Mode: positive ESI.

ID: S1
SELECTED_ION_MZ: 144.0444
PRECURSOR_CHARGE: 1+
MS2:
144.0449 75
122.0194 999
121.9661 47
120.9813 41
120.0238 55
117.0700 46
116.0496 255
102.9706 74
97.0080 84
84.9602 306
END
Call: Ion formula probably C9H6NO+. This scan alone may not settle the call. Much of the strong signal is not assigned to this ion. It comes off at 183 s.

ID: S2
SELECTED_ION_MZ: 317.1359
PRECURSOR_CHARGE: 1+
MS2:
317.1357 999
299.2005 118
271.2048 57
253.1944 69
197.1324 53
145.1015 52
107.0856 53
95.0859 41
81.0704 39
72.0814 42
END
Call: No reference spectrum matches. No formula scored well. Fragments with one fitting formula: 145.1015 C11H13+, 107.0856 C8H11+, 95.0859 C7H11+, 81.0704 C6H9+. It comes off at 183 s.

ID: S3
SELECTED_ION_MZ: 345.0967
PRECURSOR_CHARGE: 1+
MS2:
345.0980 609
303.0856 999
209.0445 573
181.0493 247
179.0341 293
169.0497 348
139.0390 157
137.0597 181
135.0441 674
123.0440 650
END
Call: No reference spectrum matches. No formula scored well. Fragments with one fitting formula: 169.0497 C8H9O4+, 139.0390 C7H7O3+, 123.0440 C7H7O2+. It comes off at 184 s.

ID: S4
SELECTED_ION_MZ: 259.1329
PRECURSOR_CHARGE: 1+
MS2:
259.1329 472 "C16H19O3+ (precursor)"
244.1094 114 "C15H16O3+•"
241.1546 142
223.1441 315
199.1118 200 "C14H15O+ loss of C2H4O2"
187.1076 57
186.1039 999 "C13H14O+•"
180.1379 42
154.1226 120
86.0970 70
END
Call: Ion C16H19O3+, likely [M+H]+ of C16H18O3; structure open. (p = 0.79). It comes off at 184 s.

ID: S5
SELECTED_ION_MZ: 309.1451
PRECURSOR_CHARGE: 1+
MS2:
309.1446 999 "C15H21N2O5+ (precursor)"
291.1703 127
291.1337 124 "C15H19N2O4+ loss of H2O"
166.0860 107 "C9H12NO2+"
139.0502 275 "C6H7N2O2+"
126.0915 327 "C7H12NO+"
99.0808 133 "C6H11O+"
83.0861 137 "C6H11+"
71.0862 218 "C5H11+"
55.0550 59 "C4H7+"
END
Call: Ion C15H21N2O5+, likely [M+H]+ of C15H20N2O5; structure open. This scan alone may not settle the call. (p = 0.87). It comes off at 184 s.

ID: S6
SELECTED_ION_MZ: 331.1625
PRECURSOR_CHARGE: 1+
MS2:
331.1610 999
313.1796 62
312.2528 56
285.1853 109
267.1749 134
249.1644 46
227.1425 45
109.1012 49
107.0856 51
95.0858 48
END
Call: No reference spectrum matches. No formula scored well. Fragments with one fitting formula: 109.1012 C8H13+, 107.0856 C8H11+, 95.0858 C7H11+. It comes off at 186 s.

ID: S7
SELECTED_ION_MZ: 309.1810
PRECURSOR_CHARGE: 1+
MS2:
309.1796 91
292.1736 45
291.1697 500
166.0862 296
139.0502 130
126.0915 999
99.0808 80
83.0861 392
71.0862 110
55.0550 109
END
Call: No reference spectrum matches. Ranked ion formulas (unconfirmed): C16H25N2O4+ 0.87. The first would be C16H24N2O4 as [M+H]+. Under C16H25N2O4+: assigned ions: 291.1697 C16H23N2O3+, 166.0862 C9H12NO2+, 139.0502 C6H7N2O2+, 126.0915 C7H12NO+, 99.0808 C6H11O+, 83.0861 C6H11+, 71.0862 C5H11+, 55.0550 C4H7+. It comes off at 187 s.

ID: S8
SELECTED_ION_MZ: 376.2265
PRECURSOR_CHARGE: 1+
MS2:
245.1856 120 "C12H25N2O3+"
245.1317 239 "C11H21N2O2S+"
217.1369 999 "C10H21N2OS+"
210.0480 73
209.0440 89
172.1154 453 "C9H18NS+"
104.0533 433 "C4H10NS+"
86.0970 466 "C5H12N+"
70.0659 62 "C4H8N+"
56.0503 103 "C3H6N+"
END
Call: Ion C17H34N3O4S+, likely [M+H]+ of C17H33N3O4S; structure open. Class: Carboxylic acids and derivatives. This scan alone may not settle the call. (p = 0.92). It comes off at 187 s.

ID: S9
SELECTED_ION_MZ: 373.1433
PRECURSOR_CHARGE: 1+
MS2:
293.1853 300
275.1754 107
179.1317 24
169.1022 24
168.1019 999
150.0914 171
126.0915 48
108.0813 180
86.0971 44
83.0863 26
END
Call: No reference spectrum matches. No formula scored well. Fragments with one fitting formula: 150.0914 C9H12NO+, 108.0813 C7H10N+. It comes off at 188 s.

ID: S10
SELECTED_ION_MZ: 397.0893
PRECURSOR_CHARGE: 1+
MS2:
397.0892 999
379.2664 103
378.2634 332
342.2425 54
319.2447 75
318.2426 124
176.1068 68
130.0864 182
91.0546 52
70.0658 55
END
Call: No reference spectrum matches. No formula scored well. Fragments with one fitting formula: 130.0864 C6H12NO2+, 91.0546 C7H7+. Often a marker: 91.0546 (benzyl or tropylium); isomers are possible. It comes off at 188 s.

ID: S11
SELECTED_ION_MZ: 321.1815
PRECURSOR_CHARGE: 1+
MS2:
321.1811 568 "C17H25N2O4+ (precursor)"
303.1693 43
276.1603 35
197.1004 50
196.0969 999 "C10H14NO3+"
178.0862 208 "C10H12NO2+"
150.0918 36
126.0915 307 "C7H12NO+"
83.0861 174 "C6H11+"
55.0551 70 "C4H7+"
END
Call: Ion formula probably C17H25N2O4+. (p = 0.81). It comes off at 189 s.

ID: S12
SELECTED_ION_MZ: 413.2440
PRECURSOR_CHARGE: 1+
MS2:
307.2009 474
286.2896 71
247.1802 114 "C15H23N2O+"
183.1214 84
182.1174 999 "C10H16NO2+"
164.1073 75 "C10H14NO+"
122.0966 124 "C8H12N+"
107.0499 163 "C7H7O+"
96.0621 74
69.0706 70 "C5H9+"
END
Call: Ion formula probably C24H33N2O4+. (p = 0.79). It comes off at 190 s.

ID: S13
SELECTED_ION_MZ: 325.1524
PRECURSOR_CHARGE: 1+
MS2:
281.1611 53
265.1586 100
247.1476 85
203.0873 97
202.0837 999 "C10H13NNaO2+"
184.0733 70 "C10H11NNaO+"
164.0705 80 "C9H10NO2+"
146.0575 187 "C7H9NNaO+"
125.0966 50 "C8H13O+"
83.0496 56 "C5H7O+"
END
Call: Ion formula probably C17H22N2NaO3+. (p = 0.74). It comes off at 190 s.

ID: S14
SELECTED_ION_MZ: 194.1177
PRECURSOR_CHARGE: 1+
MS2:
194.1176 999 "C11H16NO2+ (precursor)"
189.0436 40
175.1121 28
171.0326 28
147.1170 44
135.0442 573 "C8H7O2+ loss of C3H9N"
133.1013 60 "C10H13+ loss of CH3NO2"
105.0703 31 "C8H9+ loss of C3H7NO2"
58.0660 153 "C3H8N+"
56.9655 38
END
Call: Tentatively (4-carboxyphenyl)methyl-trimethylazanium, C[N+](C)(C)Cc1ccc(C(=O)O)cc1 (C11H16NO2, [M]+). (p = 0.51). It comes off at 191 s.
Chance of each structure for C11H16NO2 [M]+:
- (4-carboxyphenyl)methyl-trimethylazanium, C[N+](C)(C)Cc1ccc(C(=O)O)cc1: 0.51
- (3-carboxyphenyl)methyl-trimethylazanium, C[N+](C)(C)Cc1cccc(C(=O)O)c1: 0.06
- something else: 0.43

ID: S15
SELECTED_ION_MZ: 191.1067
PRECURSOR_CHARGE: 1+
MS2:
191.1066 999 "C12H15O2+ (precursor)"
173.0961 604 "C12H13O+ loss of H2O"
163.1118 208 "C11H15O+ loss of CO"
163.0584 159
162.0549 641
155.0854 223 "C12H11+ loss of 2 H2O"
147.0802 123 "C10H11O+ loss of C2H4O"
145.1011 550 "C11H13+ loss of CH2O2"
131.0855 148 "C10H11+ loss of C2H4O2"
107.0491 178 "C7H7O+ loss of C5H8O"
END
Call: Ion formula C12H15O2+; adduct and structure open. (p = 1.00). It comes off at 191 s.
Chance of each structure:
- CCC=Cc1oc(O)c2c1CCC=C2 as [M+H]+: 0.09
- O=C1CC2CCC(=O)C2CC=CCCO1 as [M+H-H2O]+: 0.05
- O=C(O)CCCCCCC1=CC=CC1=O as [M+H-H2O]+ (in silico): 0.04
- something else: 0.82

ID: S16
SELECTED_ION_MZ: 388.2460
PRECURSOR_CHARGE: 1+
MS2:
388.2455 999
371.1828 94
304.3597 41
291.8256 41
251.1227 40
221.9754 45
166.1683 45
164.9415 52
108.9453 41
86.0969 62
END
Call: Ion formula probably C21H35NNaO4+. Another ion of the same compound would help confirm this. It comes off at 192 s.

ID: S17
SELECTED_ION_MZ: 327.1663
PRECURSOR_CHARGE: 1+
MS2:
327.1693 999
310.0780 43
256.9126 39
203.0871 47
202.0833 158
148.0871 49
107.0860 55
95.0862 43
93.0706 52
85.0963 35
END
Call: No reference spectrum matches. No formula scored well. Fragments with one fitting formula: 148.0871 C8H10N3+, 107.0860 C8H11+. It comes off at 193 s.

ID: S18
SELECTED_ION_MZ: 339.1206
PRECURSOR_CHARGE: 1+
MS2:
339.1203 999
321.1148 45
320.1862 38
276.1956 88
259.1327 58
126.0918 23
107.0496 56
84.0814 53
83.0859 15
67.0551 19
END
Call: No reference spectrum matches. No formula scored well. Fragments with one fitting formula: 126.0918 C7H12NO+, 107.0496 C7H7O+, 84.0814 C5H10N+, 83.0859 C6H11+. Often a marker: 84.0814 (lysine or pipecolate immonium); isomers are possible. It comes off at 194 s.

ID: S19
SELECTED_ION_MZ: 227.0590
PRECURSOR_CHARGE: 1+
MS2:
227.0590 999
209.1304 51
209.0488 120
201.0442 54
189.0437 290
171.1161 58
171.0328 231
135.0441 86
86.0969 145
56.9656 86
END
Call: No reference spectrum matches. No formula scored well. Neutral losses: H2O to 209.0488. It comes off at 194 s.

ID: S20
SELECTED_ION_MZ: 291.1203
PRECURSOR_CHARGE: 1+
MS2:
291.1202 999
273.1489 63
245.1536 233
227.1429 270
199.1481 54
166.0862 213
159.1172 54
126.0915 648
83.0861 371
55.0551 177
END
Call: Ion formula probably C14H20NaO5+. This scan alone may not settle the call. It comes off at 195 s.

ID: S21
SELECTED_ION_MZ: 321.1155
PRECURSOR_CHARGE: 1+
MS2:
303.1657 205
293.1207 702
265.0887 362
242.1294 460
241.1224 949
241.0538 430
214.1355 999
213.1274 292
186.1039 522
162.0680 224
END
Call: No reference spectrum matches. No formula scored well. Neutral losses: CO to 293.1207. It comes off at 195 s.

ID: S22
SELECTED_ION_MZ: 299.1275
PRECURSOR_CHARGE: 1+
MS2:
299.1281 250 "C18H19O4+ (precursor)"
281.1171 977 "C18H17O3+ loss of H2O"
263.1064 999 "C18H15O2+ loss of 2 H2O"
253.1948 652
187.0756 305 "C12H11O2+"
161.0595 200 "C10H9O2+"
159.1167 160 "C12H15+"
145.0646 236 "C10H9O+"
133.0648 297 "C9H9O+"
107.0495 765 "C7H7O+"
END
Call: Tentatively Enterolactone, O=C1OCC(Cc2cccc(O)c2)C1Cc1cccc(O)c1 (C18H18O4, [M+H]+). (p = 0.61). It comes off at 195 s.
Chance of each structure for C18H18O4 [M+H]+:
- Enterolactone, O=C1OCC(Cc2cccc(O)c2)C1Cc1cccc(O)c1: 0.61
- 4,5-bis[(3-hydroxyphenyl)methyl]oxolan-3-one, O=C1COC(Cc2cccc(O)c2)C1Cc1cccc(O)c1: 0.03
- something else: 0.36

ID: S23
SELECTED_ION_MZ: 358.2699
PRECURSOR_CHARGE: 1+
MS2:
333.1270 73
313.1523 70
252.0323 70
245.1849 77
227.1752 182 "C12H23N2O2+"
199.1808 418 "C11H23N2O+"
149.0592 56 "C9H9O2+"
134.0966 73 "C9H12N+"
126.0918 67 "C7H12NO+"
86.0970 999 "C5H12N+"
END
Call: Ion C18H36N3O4+, likely [M+H]+ of C18H35N3O4; structure open. (p = 0.95). It comes off at 196 s.
Chance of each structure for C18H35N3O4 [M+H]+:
- Leu-leu-leu, CC(C)CC(N)C(=O)NC(CC(C)C)C(=O)NC(CC(C)C)C(=O)O: 0.15
- Ile-Ile-Ile, CCC(C)C(N)C(=O)NC(C(=O)NC(C(=O)O)C(C)CC)C(C)CC: 0.04
- something else: 0.81

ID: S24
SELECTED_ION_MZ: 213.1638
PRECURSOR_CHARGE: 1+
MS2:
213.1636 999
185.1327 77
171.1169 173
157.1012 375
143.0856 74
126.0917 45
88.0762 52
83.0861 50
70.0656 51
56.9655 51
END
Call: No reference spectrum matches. No formula scored well. Neutral losses: C2H4 to 185.1327, C3H6 to 171.1169, C4H8 to 157.1012. Fragments with one fitting formula: 171.1169 C13H15+, 157.1012 C12H13+, 143.0856 C11H11+. It comes off at 198 s.

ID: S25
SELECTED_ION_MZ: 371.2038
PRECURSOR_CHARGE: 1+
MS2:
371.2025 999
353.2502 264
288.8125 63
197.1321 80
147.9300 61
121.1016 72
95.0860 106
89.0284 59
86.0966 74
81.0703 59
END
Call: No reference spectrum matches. No formula scored well. Fragments with one fitting formula: 121.1016 C9H13+, 95.0860 C7H11+, 86.0966 C5H12N+, 81.0703 C6H9+. Often a marker: 86.0966 (leucine or isoleucine immonium); isomers are possible. It comes off at 199 s.

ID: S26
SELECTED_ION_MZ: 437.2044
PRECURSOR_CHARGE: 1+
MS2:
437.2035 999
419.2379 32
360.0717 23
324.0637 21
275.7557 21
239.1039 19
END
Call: Ion formula C23H30N2NaO5+; adduct and structure open. Another ion of the same compound would help confirm this. It comes off at 199 s.

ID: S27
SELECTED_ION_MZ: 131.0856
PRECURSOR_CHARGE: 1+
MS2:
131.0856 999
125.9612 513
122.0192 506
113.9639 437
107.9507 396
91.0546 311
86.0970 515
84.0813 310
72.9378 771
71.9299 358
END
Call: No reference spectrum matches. No formula scored well. Fragments with one fitting formula: 91.0546 C7H7+. Often a marker: 91.0546 (benzyl or tropylium); isomers are possible. It comes off at 200 s.

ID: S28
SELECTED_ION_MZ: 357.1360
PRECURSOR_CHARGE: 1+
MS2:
357.1359 358 "C17H25O6S+ (precursor)"
275.1638 171 "C17H23O3+ loss of H2O3S"
257.1537 130 "C17H21O2+ loss of H4O4S"
229.1587 999 "C16H21O+"
211.1476 300 "C16H19+"
171.1165 126 "C13H15+"
147.0803 165 "C10H11O+"
121.1015 255 "C9H13+"
97.0652 132 "C6H9O+"
95.0860 122 "C7H11+"
END
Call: Ion C17H25O6S+, likely [M+H]+ of C17H24O6S; structure open. (p = 0.71). It comes off at 201 s.

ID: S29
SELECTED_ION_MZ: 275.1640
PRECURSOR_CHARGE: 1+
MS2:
275.1638 999 "C17H23O3+ (precursor)"
230.1642 52
229.1585 275 "C16H21O+ loss of CH2O2"
211.1474 72
173.0959 70 "C12H13O+"
171.1164 110 "C13H15+"
147.1167 102 "C11H15+"
147.0802 93 "C10H11O+"
145.1012 70 "C11H13+"
97.0654 96 "C6H9O+"
END
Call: Tentatively CC12CCCC3(OC1=O)C2CC=C1CC(=O)CCC13C or a related isomer (C17H22O3, [M+H]+). (p = 0.50). It comes off at 201 s.
Chance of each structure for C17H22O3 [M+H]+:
- CC12CCCC3(OC1=O)C2CC=C1CC(=O)CCC13C: 0.10
- CC1(C(=O)O)CCCC2(C)C3=CC(=O)CCC3=CCC12: 0.07
- CC12CCC(=O)C=C1CCC1C2=CCCC1(C)C(=O)O: 0.06
- CC1C(=O)CCC2(C)C1=CCC1(C(=O)O)CCCC=C21: 0.05
- something else: 0.72

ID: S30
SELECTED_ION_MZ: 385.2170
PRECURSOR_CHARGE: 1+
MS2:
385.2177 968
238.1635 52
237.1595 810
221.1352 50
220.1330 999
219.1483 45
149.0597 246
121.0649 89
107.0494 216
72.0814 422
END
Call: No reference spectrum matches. No formula scored well. Fragments with one fitting formula: 121.0649 C8H9O+, 107.0494 C7H7O+. It comes off at 202 s.

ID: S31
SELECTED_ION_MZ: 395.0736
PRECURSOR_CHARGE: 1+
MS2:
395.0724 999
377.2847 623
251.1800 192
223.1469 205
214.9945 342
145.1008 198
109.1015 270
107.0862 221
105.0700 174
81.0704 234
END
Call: Ion formula probably C19H16NaO8+. It comes off at 202 s.

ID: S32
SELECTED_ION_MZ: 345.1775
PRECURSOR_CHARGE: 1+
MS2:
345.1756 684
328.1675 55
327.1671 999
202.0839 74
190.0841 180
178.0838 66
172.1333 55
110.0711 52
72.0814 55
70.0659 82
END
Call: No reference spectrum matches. Ranked ion formulas (unconfirmed): C14H25N4O6+ 0.24. Neutral losses: H2O to 327.1671. Fragments with one fitting formula: 172.1333 C9H18NO2+, 110.0711 C5H8N3+. It comes off at 203 s.

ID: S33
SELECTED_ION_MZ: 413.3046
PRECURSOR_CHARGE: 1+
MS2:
413.3049 999 "C27H41O3+ (precursor)"
395.2941 791 "C27H39O2+ loss of H2O"
377.2832 437
307.1998 182
251.1793 266 "C19H23+"
182.1181 222
159.1170 171 "C12H15+"
109.1013 382 "C8H13+"
107.0859 170 "C8H11+"
81.0705 224 "C6H9+"
END
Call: Ion C27H41O3+, likely [M+H-2H2O]+ of C27H44O5; structure open. Class: Steroids and steroid derivatives. (p = 0.76). It comes off at 204 s.

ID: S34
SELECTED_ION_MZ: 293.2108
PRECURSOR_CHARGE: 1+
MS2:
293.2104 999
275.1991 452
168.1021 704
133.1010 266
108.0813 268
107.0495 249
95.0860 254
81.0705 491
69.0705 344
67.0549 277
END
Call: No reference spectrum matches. No formula scored well. Fragments with one fitting formula: 133.1010 C10H13+, 107.0495 C7H7O+, 95.0860 C7H11+. It comes off at 204 s.

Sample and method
Sample origin: Rattus norvegicus
Mass spectrometer: Q Exactive
Material: feces
Strain: Sprague Dawley
Extract: methanol-water methanol-water (1:1)
Treatment: prebiotic diet (GOS and polydextrose)
Time: time point 2
Latitude and longitude as deposited: 42.06 N, 87.67 W
Method: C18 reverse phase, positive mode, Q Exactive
Project: ONR Primary - Stool and Plasma
Tags: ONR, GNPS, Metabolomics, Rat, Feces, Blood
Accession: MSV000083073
